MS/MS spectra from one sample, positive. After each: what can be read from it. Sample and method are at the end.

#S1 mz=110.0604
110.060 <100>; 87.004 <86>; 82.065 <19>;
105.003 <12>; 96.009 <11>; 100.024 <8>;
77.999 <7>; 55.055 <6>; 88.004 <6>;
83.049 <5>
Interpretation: Ion formula probably C6H8NO+. This scan alone may not settle the call. tR 92 s.

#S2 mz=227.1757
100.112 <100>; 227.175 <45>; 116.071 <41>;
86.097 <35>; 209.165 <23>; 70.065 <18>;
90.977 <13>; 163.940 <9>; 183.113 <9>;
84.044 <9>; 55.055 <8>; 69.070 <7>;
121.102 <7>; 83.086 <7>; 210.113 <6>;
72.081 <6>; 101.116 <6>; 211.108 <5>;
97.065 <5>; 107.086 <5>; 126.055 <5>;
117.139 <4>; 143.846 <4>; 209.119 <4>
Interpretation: Ion formula C12H23N2O2+; adduct and structure open. This scan alone may not settle the call. Estimated probability 0.92. tR 92 s.
Peaks: m/z 55.055 C4H7+; m/z 69.070 C5H9+; m/z 70.065 C4H8N+; m/z 72.081 C4H10N+; m/z 83.086 C6H11+; m/z 84.044 C4H6NO+; m/z 86.097 C5H12N+; m/z 97.065 C6H9O+; m/z 100.112 C6H14N+; m/z 107.086 C8H11+; m/z 116.071 C5H10NO2+; m/z 117.139 C6H17N2+; m/z 121.102 C9H13+; m/z 126.055 C6H8NO2+; m/z 183.113 C9H15N2O2+; m/z 209.165 C12H21N2O+; m/z 227.175 precursor

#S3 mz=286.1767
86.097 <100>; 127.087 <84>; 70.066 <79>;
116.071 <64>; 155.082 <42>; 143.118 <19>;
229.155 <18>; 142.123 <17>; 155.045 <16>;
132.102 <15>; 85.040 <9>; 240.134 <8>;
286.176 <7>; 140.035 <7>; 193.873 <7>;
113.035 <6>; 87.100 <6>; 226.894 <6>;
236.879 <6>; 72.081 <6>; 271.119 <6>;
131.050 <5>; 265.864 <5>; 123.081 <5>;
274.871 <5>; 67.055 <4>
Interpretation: Likely formula C13H23N3O4 ([M+H]+, ion C13H24N3O4+). Class: Carboxylic acids and derivatives. This scan alone may not settle the call. Estimated probability 0.92. tR 93 s.
Candidates for C13H23N3O4 [M+H]+, with the chance of each: 0.35 Gly-Ile-Pro, CCC(C)C(NC(=O)CN)C(=O)N1CCCC1C(=O)O; 0.65 not listed
Peaks: m/z 67.055 C5H7+; m/z 70.066 C4H8N+; m/z 72.081 C4H10N+; m/z 85.040 C3H5N2O+; m/z 86.097 C5H12N+; m/z 113.035 C4H5N2O2+; m/z 116.071 C5H10NO2+; m/z 123.081 C8H11O+; m/z 127.087 C6H11N2O+; m/z 131.050 C9H7O+; m/z 132.102 C6H14NO2+; m/z 140.035 C6H6NO3+; m/z 142.123 C8H16NO+; m/z 143.118 C7H15N2O+; m/z 155.045 C6H7N2O3+; m/z 155.082 C7H11N2O2+; m/z 229.155 C11H21N2O3+; m/z 240.134 C11H18N3O3+; m/z 286.176 precursor

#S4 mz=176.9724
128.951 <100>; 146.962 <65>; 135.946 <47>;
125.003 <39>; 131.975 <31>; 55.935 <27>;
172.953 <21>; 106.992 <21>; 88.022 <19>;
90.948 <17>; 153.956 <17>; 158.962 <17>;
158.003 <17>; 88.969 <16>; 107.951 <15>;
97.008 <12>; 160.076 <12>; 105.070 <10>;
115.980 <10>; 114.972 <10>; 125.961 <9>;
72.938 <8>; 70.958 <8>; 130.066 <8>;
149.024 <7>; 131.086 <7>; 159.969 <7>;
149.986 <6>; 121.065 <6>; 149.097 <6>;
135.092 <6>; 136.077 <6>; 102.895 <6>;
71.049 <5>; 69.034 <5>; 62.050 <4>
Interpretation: Likely inorganic or metal-containing ion. Estimated probability 0.80. tR 94 s.

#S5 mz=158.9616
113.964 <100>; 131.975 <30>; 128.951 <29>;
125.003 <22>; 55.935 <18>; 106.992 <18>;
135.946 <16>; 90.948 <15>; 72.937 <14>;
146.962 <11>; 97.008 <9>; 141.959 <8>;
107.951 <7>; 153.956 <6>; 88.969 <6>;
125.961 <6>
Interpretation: Likely inorganic or metal-containing ion. Estimated probability 0.80. tR 96 s.

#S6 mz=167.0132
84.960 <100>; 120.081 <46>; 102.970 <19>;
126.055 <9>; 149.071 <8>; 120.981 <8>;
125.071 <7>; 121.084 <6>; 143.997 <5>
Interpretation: Probably not a sample metabolite as such: calcium adduct ion, CaC5H7N2O2+. This scan alone may not settle the call. Estimated probability 0.84. tR 96 s.

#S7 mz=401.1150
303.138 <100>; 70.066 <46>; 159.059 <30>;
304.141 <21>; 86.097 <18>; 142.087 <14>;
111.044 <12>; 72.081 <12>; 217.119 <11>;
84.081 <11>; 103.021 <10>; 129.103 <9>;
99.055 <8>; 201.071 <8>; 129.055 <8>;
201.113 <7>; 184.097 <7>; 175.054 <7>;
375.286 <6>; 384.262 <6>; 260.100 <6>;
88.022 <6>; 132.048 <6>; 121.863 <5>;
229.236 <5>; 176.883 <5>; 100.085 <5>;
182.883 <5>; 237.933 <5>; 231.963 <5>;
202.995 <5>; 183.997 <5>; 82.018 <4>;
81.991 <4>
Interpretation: Tentatively S-acetylphosphopantotheine, CC(=O)SCCNC(=O)CCNC(=O)C(O)C(C)(C)COP(=O)(O)O (C13H25N2O8PS, [M+H]+). Estimated probability 0.63. tR 97 s.
Candidates for C13H25N2O8PS [M+H]+, with the chance of each: 0.63 S-acetylphosphopantotheine, CC(=O)SCCNC(=O)CCNC(=O)C(O)C(C)(C)COP(=O)(O)O; 0.37 not listed
Peaks: m/z 70.066 C4H8N+; m/z 72.081 C4H10N+; m/z 84.081 C5H10N+; m/z 86.097 C5H12N+; m/z 88.022 C3H6NS+; m/z 99.055 C4H7N2O+; m/z 103.021 C4H7OS+; m/z 111.044 C6H7O2+; m/z 129.055 C6H9O3+; m/z 129.103 C6H13N2O+; m/z 132.048 C5H10NOS+; m/z 142.087 C7H12NO2+; m/z 159.059 C6H11N2OS+; m/z 175.054 C6H11N2O2S+; m/z 184.097 C9H14NO3+; m/z 201.113 C10H17O4+; m/z 303.138 C13H23N2O4S+

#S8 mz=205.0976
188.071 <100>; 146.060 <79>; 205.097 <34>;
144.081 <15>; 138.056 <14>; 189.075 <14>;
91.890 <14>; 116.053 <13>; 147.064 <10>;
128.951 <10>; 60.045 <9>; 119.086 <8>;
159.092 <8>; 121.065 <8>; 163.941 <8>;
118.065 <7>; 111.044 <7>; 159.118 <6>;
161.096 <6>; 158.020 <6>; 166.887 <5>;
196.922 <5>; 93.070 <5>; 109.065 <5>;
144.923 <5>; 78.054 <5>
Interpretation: Likely Tryptophan, NC(Cc1c[nH]c2ccccc12)C(=O)O (C11H12N2O2, [M+H]+). Class: Indoles and derivatives. Estimated probability 0.80. tR 102 s.
Candidates for C11H12N2O2 [M+H]+, with the chance of each: 0.80 Tryptophan, NC(Cc1c[nH]c2ccccc12)C(=O)O; 0.20 not listed
Peaks: m/z 60.045 C2H6NO+; m/z 78.054 C2H8NO2+; m/z 93.070 C7H9+; m/z 109.065 C7H9O+; m/z 111.044 C6H7O2+; m/z 118.065 C8H8N+ (piece *c1c[nH]c2ccccc12); m/z 119.086 C9H11+; m/z 121.065 C8H9O+; m/z 138.056 C7H8NO2+; m/z 144.081 C10H10N+; m/z 146.060 C9H8NO+; m/z 159.092 C10H11N2+ tryptophan immonium; m/z 188.071 C11H10NO2+; m/z 205.097 precursor

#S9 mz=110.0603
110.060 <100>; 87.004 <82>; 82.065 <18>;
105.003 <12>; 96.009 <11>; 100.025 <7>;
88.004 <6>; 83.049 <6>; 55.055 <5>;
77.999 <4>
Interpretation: Ion formula probably C6H8NO+. This scan alone may not settle the call. tR 103 s.

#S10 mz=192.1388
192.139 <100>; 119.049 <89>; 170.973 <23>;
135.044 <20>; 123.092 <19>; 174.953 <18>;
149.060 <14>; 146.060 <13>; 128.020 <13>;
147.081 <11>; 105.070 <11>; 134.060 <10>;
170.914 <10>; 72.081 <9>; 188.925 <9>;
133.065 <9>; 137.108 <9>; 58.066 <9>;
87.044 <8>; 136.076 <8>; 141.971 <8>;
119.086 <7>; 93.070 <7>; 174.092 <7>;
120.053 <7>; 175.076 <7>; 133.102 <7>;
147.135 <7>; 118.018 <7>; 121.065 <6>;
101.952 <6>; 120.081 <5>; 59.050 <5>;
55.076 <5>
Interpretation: Likely formula C12H17NO ([M+H]+, ion C12H18NO+). Estimated probability 0.84. tR 104 s.
Candidates for C12H17NO [M+H]+, with the chance of each: 0.09 DEET, CCN(CC)C(=O)c1cccc(C)c1; 0.04 N-butyl-4-methylbenzamide, CCCCNC(=O)c1ccc(C)cc1; 0.87 not listed
Peaks: m/z 58.066 C3H8N+; m/z 59.050 C3H7O+; m/z 72.081 C4H10N+; m/z 93.070 C7H9+; m/z 105.070 C8H9+; m/z 119.049 C8H7O+; m/z 119.086 C9H11+; m/z 120.081 C8H10N+; m/z 121.065 C8H9O+; m/z 133.065 C9H9O+; m/z 133.102 C10H13+; m/z 134.060 C8H8NO+; m/z 136.076 C8H10NO+; m/z 147.081 C10H11O+; m/z 192.139 precursor

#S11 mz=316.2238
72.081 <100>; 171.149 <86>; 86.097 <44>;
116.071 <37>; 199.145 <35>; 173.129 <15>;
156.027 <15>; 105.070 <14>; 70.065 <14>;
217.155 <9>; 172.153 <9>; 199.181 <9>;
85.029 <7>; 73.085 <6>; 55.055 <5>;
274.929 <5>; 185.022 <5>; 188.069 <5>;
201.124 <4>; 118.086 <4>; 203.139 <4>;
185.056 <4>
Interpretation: [M+H]+ of C15H29N3O4; a weak lead is CC(C)C(N)C(=O)NC(C(=O)NC(C(=O)O)C(C)C)C(C)C or something close to it. Class: Polypeptides. Estimated probability 0.70. tR 104 s.
Candidates for C15H29N3O4 [M+H]+, with the chance of each: 0.70 CC(C)C(N)C(=O)NC(C(=O)NC(C(=O)O)C(C)C)C(C)C; 0.30 not listed
Peaks: m/z 55.055 C4H7+; m/z 70.065 C4H8N+; m/z 72.081 C4H10N+; m/z 85.029 C4H5O2+; m/z 86.097 C5H12N+; m/z 105.070 C8H9+; m/z 116.071 C5H10NO2+; m/z 118.086 C5H12NO2+; m/z 171.149 C9H19N2O+; m/z 173.129 C8H17N2O2+; m/z 199.145 C10H19N2O2+; m/z 199.181 C11H23N2O+; m/z 201.124 C9H17N2O3+; m/z 203.139 C9H19N2O3+; m/z 217.155 C10H21N2O3+

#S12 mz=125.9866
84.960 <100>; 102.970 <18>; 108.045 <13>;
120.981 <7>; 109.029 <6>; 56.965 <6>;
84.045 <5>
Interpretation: Probably not a sample metabolite as such: calcium adduct ion, CaC3H4NO2+. Estimated probability 0.65. tR 105 s.

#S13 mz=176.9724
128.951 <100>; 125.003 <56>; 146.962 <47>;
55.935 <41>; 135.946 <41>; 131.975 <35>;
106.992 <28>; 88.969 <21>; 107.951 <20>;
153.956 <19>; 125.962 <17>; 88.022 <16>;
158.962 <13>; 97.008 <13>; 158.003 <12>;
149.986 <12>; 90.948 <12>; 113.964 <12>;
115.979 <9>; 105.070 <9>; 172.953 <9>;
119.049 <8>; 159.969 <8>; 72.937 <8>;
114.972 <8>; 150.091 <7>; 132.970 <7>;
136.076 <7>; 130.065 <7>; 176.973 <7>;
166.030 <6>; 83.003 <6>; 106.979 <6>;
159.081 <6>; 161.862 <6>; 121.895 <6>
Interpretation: Likely inorganic or metal-containing ion. Estimated probability 0.80. tR 105 s.

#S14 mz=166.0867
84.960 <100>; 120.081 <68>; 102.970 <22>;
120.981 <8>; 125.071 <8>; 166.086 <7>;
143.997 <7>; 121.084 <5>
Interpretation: Ion formula C9H12NO2+; adduct and structure open. Some main peaks are unassigned, so the spectrum may be mixed. tR 107 s.

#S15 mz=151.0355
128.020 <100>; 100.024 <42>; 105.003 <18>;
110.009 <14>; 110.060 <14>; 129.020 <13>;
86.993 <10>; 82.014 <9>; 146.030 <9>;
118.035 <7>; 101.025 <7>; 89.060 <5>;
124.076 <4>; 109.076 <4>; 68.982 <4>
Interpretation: Probably not a sample metabolite as such: magnesium adduct ion, MgC5H7N2O2+. Estimated probability 0.79. tR 109 s.

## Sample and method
Organism: Homo sapiens
Acquired on: Q Exactive
Preparation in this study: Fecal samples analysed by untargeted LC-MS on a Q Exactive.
Clinical group: inflammatory bowel disease
Material: feces
Dataset: IBD Stool Samples Metabolomics
